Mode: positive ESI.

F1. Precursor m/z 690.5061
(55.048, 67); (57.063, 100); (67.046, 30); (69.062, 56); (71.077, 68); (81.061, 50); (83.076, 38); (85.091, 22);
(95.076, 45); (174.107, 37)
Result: Best ion formula, uncertain: C37H73NO8P+. Some main peaks are unassigned, so the spectrum may be mixed. Elutes at 2.7 min.

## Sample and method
Organism: Antarctic bacteria
Instrument: Agilent QTOF
Study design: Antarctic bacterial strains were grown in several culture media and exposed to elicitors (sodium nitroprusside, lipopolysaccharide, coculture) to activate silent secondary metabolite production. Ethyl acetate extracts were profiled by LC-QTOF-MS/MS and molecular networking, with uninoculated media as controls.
This injection: medium: ISP4
Study: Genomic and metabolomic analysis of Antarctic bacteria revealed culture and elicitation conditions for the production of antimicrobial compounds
Tags: Metabolome, Antarctic, Bacteria
